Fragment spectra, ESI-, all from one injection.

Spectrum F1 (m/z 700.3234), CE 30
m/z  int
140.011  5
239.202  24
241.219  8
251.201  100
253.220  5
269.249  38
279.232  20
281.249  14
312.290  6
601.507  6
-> Tentative formulas, best first: C26H54NO20- (76% of fragment height). If C26H54NO20-: peaks explained: 281.249 C18H33O2-, 279.232 C18H31O2-, 269.249 C17H33O2-, 251.201 C16H27O2-, 239.202 C15H27O2-. The spectrum may be mixed. tR 10.6 min.

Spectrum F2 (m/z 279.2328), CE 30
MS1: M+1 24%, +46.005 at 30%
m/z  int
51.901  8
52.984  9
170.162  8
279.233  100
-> Ion formula C18H31O2-; adduct and structure open. Possibly formed in the source. tR 10.6 min.

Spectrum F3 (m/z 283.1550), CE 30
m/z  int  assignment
83.050  100  C5H7O-
105.099  52
-> Ion formula C15H23O5-; adduct and structure open. This scan alone may not settle the call. (p = 0.98) The spectrum may be mixed. tR 10.6 min.

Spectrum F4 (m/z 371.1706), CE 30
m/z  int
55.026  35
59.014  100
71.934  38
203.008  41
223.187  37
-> Ion formula C18H27O8-; adduct and structure open. This scan alone may not settle the call. Much of the strong signal is not assigned to this ion. The spectrum may be mixed. tR 10.6 min.

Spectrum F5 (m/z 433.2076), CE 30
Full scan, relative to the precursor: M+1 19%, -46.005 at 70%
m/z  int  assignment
52.069  30
59.014  100  C2H3O2-
202.175  30
244.978  30
-> Ion formula probably C20H33O10-. (p = 0.64). tR 10.6 min.

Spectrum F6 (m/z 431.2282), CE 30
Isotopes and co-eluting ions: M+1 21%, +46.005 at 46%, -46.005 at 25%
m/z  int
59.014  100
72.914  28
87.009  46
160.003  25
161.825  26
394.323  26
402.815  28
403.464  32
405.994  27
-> Ion formula probably C21H35O9-. Much of the strong signal is not assigned to this ion. tR 10.6 min.

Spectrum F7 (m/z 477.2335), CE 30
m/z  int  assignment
57.035  51  C3H5O-
59.014  100  C2H3O2-
120.893  32
193.237  31
198.095  46
339.329  41
-> Ion formula probably C22H37O11-. (p = 0.55) The spectrum may be mixed. tR 10.6 min.

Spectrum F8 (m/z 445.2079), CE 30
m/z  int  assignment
59.014  100  C2H3O2-
62.981  27
139.077  34  C8H11O2-
315.954  32
360.742  28
-> Ion formula probably C21H33O10-. This scan alone may not settle the call. (p = 0.87) The spectrum may be mixed. tR 10.6 min.

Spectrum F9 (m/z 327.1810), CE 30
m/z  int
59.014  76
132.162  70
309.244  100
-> Ion formula probably C17H27O6-. The spectrum may be mixed. tR 10.6 min.

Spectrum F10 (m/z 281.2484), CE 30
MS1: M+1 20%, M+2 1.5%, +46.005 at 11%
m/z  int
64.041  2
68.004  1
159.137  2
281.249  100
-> Ion formula C18H33O2-; adduct and structure open. This scan alone may not settle the call. tR 10.6 min.

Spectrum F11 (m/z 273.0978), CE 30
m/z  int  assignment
51.900  27
57.035  29  C3H5O-
57.933  25
59.014  89  C2H3O2-
75.031  23
87.009  37  C3H3O3-
127.040  32  C6H7O3-
213.078  100
273.100  57  C12H17O7- (precursor)
-> Ion formula C12H17O7-; adduct and structure open. (p = 0.99) The spectrum may be mixed. tR 10.6 min.

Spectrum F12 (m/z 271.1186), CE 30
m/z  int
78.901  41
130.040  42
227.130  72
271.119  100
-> Ion formula probably C13H19O6-. This scan alone may not settle the call. The spectrum may be mixed. tR 10.6 min.

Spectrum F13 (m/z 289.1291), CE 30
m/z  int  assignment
50.019  10
59.014  100  C2H3O2-
99.046  12  C5H7O2-
224.244  11
243.189  11
289.131  11  C13H21O7- (precursor)
-> Ion formula probably C13H21O7-. (p = 0.86) The spectrum may be mixed. tR 10.6 min.

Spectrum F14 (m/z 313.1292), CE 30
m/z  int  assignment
59.014  100  C2H3O2-
68.000  28
83.923  23
91.022  40
-> Ion formula probably C15H21O7-. This scan alone may not settle the call. (p = 0.81) The spectrum may be mixed. tR 10.6 min.

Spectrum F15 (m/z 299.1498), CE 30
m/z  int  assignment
59.014  63  C2H3O2-
78.074  50
87.009  100  C3H3O3-
216.248  59
299.151  98  C15H23O6- (precursor)
-> Ion formula C15H23O6-; adduct and structure open. This scan alone may not settle the call. (p = 0.94) The spectrum may be mixed. tR 10.6 min.

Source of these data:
Organism or sample type: Caenorhabditis elegans
Acquired on: Thermo Orbitrap ID-X Tribrid
Genotype: wild type
Medium: NGM plates with OP50, 51 mM NaCl
Time: day 1 adult
Method: negative mode lipidomics, C18
Material: whole worms (day 1 adults)
Sample: sample source: C.Elegans tissue
Data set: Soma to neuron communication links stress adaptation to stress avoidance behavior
